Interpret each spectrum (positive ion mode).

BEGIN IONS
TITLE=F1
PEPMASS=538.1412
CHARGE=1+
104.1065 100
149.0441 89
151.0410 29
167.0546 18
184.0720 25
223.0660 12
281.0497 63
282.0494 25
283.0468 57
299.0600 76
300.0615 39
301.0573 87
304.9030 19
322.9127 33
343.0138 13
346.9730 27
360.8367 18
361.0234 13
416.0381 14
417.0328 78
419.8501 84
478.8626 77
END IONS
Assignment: Low-mass fragments fit 104.1065 C5H14NO+. Possible markers: 104.1065 (choline). RT 31.4 min.

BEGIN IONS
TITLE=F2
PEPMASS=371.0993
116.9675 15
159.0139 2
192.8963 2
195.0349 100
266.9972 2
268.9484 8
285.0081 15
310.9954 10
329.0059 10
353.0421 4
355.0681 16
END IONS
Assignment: Likely siloxane background ion. A better scan would help confirm this. RT 32.3 min.

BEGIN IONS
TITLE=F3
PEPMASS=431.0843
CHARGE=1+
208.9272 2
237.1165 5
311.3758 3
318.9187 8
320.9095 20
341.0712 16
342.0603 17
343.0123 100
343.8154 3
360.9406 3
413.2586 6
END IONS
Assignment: Formula candidates: C15H19N4O9S+, score 0.35. RT 32.5 min.

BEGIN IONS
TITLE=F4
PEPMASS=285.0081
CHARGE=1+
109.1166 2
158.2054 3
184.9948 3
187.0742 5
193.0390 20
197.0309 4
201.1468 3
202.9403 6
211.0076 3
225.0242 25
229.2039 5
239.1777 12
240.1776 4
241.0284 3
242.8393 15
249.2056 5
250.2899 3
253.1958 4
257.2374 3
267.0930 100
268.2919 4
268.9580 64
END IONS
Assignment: Likely inorganic or metal-containing ion. A better scan would help confirm this. RT 32.5 min.

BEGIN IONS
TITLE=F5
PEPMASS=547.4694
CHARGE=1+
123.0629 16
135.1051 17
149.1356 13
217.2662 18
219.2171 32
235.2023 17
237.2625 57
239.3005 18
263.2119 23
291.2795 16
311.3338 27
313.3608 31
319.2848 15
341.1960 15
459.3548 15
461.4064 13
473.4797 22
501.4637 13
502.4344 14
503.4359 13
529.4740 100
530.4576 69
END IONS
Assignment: Ion formula C35H63O4+; adduct and structure open. A better scan would help confirm this. Much of the strong signal is not assigned to this ion. RT 33.1 min.

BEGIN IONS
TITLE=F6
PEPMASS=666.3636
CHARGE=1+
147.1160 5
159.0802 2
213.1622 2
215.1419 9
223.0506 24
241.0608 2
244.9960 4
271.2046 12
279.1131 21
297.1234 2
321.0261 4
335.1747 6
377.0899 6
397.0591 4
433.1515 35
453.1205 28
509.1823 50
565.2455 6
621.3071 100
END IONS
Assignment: Mass differences fit C2H7N to 621.3071. Low-mass fragments fit 147.1160 C11H15+. RT 33.9 min.

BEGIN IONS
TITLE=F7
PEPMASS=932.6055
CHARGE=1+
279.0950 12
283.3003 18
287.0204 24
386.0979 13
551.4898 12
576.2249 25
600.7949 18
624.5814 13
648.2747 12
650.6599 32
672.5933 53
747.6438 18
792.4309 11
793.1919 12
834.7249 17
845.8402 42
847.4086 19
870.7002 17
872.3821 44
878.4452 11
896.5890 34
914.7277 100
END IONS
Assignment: Mass differences fit 2 H2O to 896.5890. RT 34.2 min.

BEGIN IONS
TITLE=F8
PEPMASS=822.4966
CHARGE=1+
270.2435 3
325.1183 6
368.1198 23 C28H16O+•
370.2485 3
382.1263 10 C21H20NO6+
386.1534 15 C28H20NO+
548.3967 3
586.3560 100 C30H52NO10+
587.3354 9
588.4539 5
601.4088 3
604.3646 44 C30H54NO11+
605.4163 4
765.5645 5
766.5188 36
767.5577 3
804.6542 11
END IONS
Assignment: Ion formula probably C44H72NO13+. RT 34.9 min.

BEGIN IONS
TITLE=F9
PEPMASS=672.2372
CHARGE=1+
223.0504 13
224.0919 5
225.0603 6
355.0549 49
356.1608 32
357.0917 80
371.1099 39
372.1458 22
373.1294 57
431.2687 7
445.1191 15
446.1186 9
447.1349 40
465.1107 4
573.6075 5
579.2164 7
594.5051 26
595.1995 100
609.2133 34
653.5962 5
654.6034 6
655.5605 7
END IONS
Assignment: Formula candidates: C41H38NO6S+, score 0.31. RT 35.8 min.

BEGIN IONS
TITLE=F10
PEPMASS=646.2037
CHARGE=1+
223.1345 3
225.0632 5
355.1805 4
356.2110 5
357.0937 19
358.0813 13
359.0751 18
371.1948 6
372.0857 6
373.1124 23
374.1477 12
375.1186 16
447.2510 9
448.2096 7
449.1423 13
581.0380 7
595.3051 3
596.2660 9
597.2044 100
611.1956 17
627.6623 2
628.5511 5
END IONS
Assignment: Formula candidates: C30H36N3O11S+, score 0.08. RT 35.9 min.

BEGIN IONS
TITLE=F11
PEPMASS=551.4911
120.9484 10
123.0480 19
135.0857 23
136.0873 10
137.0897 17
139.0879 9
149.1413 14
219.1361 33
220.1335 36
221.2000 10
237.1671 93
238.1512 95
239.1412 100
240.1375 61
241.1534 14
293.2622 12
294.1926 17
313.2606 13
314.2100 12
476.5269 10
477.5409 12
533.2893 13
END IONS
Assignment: Ion formula probably C35H65O4+. What was isolated is the M+2 isotope of that ion. RT 37.4 min.

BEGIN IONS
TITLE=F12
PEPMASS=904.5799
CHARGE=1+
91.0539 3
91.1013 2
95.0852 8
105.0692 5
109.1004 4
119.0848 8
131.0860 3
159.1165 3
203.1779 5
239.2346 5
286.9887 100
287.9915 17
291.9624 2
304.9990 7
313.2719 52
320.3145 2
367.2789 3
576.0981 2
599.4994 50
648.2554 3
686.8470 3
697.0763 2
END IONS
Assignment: Low-mass fragments fit 119.0848 C9H11+, 95.0852 C7H11+. RT 37.5 min.

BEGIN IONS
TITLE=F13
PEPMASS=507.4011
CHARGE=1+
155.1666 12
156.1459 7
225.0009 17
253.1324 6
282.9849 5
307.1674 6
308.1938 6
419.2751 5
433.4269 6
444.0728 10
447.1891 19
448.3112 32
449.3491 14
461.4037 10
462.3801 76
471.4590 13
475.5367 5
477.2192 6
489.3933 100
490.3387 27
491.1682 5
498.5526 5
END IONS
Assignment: Ion formula probably C31H55O5+. Much of the strong signal is not assigned to this ion. RT 37.8 min.

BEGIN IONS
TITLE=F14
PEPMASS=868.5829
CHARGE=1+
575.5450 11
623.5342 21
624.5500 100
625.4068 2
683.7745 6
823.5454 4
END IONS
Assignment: Tentatively the lipid PS 41:6 (C47H80NO10P, [M+NH4]+). What was isolated is the M+1 isotope of that ion. RT 38.4 min.

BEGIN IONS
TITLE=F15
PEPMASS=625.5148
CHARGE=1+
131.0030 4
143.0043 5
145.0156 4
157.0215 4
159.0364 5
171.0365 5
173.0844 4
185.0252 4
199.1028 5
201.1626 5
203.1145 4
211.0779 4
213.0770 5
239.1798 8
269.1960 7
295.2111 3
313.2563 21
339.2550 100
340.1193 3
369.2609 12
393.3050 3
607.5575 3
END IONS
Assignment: Ion formula C41H69O4+; adduct and structure open. A better scan would help confirm this. RT 38.4 min.

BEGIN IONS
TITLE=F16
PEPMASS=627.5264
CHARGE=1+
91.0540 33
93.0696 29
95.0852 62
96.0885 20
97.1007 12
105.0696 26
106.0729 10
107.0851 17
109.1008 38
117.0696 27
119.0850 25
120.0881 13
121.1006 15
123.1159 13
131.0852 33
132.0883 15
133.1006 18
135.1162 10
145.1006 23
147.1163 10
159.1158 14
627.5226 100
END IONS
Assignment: Formula candidates: C36H71N2O6+, score 0.67. Under C36H71N2O6+: main product ions: 159.1158 C12H15+, 147.1163 C11H15+, 145.1006 C11H13+, 135.1162 C10H15+, 133.1006 C10H13+, 131.0852 C10H11+, 123.1159 C9H15+, 121.1006 C9H13+, 119.0850 C9H11+, 117.0696 C9H9+, 109.1008 C8H13+, 107.0851 C8H11+, 105.0696 C8H9+, 97.1007 C7H13+, 95.0852 C7H11+, 93.0696 C7H9+, 91.0540 C7H7+. RT 38.9 min.

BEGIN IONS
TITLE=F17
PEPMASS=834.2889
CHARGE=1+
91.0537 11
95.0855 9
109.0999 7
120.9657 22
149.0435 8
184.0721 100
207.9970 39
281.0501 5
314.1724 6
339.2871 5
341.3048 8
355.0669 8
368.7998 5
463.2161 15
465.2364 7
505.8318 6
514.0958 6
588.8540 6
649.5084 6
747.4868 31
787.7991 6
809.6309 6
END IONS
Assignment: Low-mass fragments fit 95.0855 C7H11+, 91.0537 C7H7+. RT 39.5 min.

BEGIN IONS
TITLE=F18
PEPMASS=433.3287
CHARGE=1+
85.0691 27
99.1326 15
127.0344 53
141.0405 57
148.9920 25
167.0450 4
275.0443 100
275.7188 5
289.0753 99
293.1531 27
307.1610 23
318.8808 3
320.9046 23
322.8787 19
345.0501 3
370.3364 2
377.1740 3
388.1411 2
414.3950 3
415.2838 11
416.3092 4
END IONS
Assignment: Ion formula probably C27H45O4+. The call may need more than this one scan. Much of the strong signal is not assigned to this ion. RT 39.8 min.

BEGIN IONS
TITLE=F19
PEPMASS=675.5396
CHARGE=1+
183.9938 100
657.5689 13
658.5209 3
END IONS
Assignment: Ion formula probably C37H76N2O6P+. RT 40.5 min.

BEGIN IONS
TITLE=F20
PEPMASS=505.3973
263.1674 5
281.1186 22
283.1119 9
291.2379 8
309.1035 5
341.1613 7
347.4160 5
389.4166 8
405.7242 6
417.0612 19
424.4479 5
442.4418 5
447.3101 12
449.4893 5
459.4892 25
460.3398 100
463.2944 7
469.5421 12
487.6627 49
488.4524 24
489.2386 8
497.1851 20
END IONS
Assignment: Ion formula probably C30H53N2O4+. Much of the strong signal is not assigned to this ion. RT 41.0 min.

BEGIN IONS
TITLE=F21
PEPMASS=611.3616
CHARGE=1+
387.1127 11 C24H20O3P+
443.1747 54 C28H28O3P+
499.2369 100 C32H36O3P+
555.2993 2
END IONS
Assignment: Ion formula probably C40H52O3P+. RT 41.2 min.
Structure candidates for C40H51O3P [M+H]+, most likely first: CC(C)(C)c1ccc(OP(Oc2ccc(-c3ccccc3)cc2)Oc2ccc(C(C)(C)C)cc2C(C)(C)C)c(C(C)(C)C)c1 (in silico) 10%; none of these 90%

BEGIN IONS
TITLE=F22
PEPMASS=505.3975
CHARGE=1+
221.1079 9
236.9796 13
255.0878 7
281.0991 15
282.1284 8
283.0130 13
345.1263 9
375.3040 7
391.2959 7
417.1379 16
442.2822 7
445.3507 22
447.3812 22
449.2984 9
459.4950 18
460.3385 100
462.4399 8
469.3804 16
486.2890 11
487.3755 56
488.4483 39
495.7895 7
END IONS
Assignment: Ion formula probably C30H53N2O4+. RT 42.0 min.

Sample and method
Species: Mus musculus
MS platform: LTQ Orbitrap Velos Pro
Preparation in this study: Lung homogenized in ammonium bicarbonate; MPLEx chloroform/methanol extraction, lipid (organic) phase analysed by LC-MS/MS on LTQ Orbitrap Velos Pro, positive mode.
Method: lipidomics LC-MS/MS positive mode, LTQ Orbitrap Velos Pro
Material: lung
Treatment: mock inoculation (PBS)
Time: 7 days
Dataset: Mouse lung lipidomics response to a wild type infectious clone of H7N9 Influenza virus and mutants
